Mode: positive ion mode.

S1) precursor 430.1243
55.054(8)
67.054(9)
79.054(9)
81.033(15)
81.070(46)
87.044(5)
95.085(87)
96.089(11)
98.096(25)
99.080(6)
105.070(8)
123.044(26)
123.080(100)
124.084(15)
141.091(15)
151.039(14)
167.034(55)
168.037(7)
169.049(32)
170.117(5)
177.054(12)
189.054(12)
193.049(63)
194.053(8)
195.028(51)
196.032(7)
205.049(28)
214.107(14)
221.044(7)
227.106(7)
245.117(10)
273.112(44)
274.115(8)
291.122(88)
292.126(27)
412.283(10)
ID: Tentative composition C19H25O9S+. What was isolated is the M+1 isotope of that ion. RT = 195 s

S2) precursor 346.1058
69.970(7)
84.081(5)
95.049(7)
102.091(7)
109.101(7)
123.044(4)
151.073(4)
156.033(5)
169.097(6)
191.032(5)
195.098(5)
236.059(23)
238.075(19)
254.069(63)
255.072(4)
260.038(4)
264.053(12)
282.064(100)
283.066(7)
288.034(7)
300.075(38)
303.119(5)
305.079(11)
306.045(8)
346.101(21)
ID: Fragments with one fitting formula: 169.097 C8H13N2O2+, 109.101 C8H13+, 102.091 C5H12NO+, 95.049 C6H7O+, 84.081 C5H10N+. RT = 165 s

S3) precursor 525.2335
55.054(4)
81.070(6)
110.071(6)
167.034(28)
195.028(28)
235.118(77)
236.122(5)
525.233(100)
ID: Ranked ion formulas (unconfirmed): C27H33N4O7+ 0.18. Fragments with one fitting formula: 110.071 C5H8N3+, 81.070 C6H9+, 55.054 C4H7+. RT = 200 s

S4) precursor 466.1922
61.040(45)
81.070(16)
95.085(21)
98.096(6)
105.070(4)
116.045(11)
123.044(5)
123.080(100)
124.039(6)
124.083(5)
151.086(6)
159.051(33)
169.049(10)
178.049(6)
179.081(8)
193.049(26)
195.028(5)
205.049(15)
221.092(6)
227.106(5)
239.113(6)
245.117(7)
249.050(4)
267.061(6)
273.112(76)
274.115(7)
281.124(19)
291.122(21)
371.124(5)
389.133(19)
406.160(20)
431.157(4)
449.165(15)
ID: Ion C20H28N5O8+, likely [M+NH4]+ of C20H24N4O8; structure open. RT = 197 s.
Annotated peaks: 449.165: C20H25N4O8+ (NH3 lost) | 431.157: C20H23N4O7+ (H2O + NH3 lost) | 406.160: C19H24N3O7+ (CH4N2O lost) | 389.133: C19H21N2O7+ (CH7N3O lost) | 371.124: C19H19N2O6+ (CH9N3O2 lost) | 291.122: C16H19O5+ | 281.124: C12H17N4O4+ | 273.112: C16H17O4+ | 267.061: C11H11N2O6+ | 249.050: C11H9N2O5+ | 245.117: C15H17O3+ | 239.113: C10H15N4O3+ | 227.106: C15H15O2+ | 221.092: C11H13N2O3+ | 205.049: C11H9O4+ | 195.028: C9H7O5+ | 193.049: C10H9O4+ | 179.081: C9H11N2O2+ | 178.049: C9H8NO3+ | 169.049: C8H9O4+ | 159.051: C4H7N4O3+ | 151.086: C8H11N2O+ | 124.039: C6H6NO2+ | 123.080: C8H11O+ | 123.044: C7H7O2+ | 116.045: C3H6N3O2+ | 105.070: C8H9+ | 98.096: C6H12N+ | 95.085: C7H11+ | 81.070: C6H9+

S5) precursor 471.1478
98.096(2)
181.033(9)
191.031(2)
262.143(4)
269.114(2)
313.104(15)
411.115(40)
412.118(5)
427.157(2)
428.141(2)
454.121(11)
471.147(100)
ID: Tentative composition C20H24N4NaO8+. RT = 197 s.
Annotated peaks: 471.147: C20H24N4NaO8+ precursor | 454.121: C20H21N3NaO8+ (NH3 lost) | 428.141: C19H23N3NaO7+ (HNCO lost) | 427.157: C19H24N4NaO6+ (CO2 lost) | 411.115: C19H20N2NaO7+ (CH4N2O lost) | 313.104: C16H18NaO5+ | 269.114: C15H18NaO3+ | 262.143: C15H20NO3+ | 191.031: C8H8NaO4+ | 181.033: C4H6N4NaO3+ | 98.096: C6H12N+

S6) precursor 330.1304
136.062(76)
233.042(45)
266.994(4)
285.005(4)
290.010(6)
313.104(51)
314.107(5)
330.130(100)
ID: Ranked ion formulas (unconfirmed): C14H16N7O3+ 0.57. If right, neutral C14H15N7O3, [M+H]+. Assuming C14H16N7O3+: peaks explained: 313.104 C14H13N6O3+, 233.042 C8H5N6O3+, 136.062 C5H6N5+. Neutral losses: NH3 to 313.104. RT = 156 s

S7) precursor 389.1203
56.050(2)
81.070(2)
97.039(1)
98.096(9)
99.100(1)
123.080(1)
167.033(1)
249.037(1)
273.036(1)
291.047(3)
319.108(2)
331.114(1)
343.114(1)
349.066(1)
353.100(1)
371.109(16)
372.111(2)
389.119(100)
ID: Ranked ion formulas (unconfirmed): C16H17N6O6+ 0.21. Neutral losses: H2O to 371.109. Fragments with one fitting formula: 123.080 C8H11O+, 98.096 C6H12N+, 97.039 C4H5N2O+, 81.070 C6H9+, 56.050 C3H6N+. RT = 177 s

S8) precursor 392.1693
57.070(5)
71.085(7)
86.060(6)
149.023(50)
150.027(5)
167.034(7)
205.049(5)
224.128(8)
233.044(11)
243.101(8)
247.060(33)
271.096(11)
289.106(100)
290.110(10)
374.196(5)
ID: Tentative composition C20H26NO7+. RT = 194 s.
Annotated peaks: 289.106: C16H17O5+ | 271.096: C16H15O4+ | 247.060: C13H11O5+ | 243.101: C15H15O3+ | 233.044: C12H9O5+ | 224.128: C12H18NO3+ | 205.049: C11H9O4+ | 167.034: C8H7O4+ | 149.023: C8H5O3+ | 86.060: C4H8NO+ | 71.085: C5H11+ | 57.070: C4H9+

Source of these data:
Organism: Alternaria
Mass spectrometer: Q Exactive
Study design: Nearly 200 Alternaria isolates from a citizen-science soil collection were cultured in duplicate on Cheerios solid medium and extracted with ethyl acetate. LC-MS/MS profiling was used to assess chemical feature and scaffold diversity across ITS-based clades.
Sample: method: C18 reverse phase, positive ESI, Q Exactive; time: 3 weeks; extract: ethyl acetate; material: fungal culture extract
Title: Chemical and Genetic Fungal Diversity
Repository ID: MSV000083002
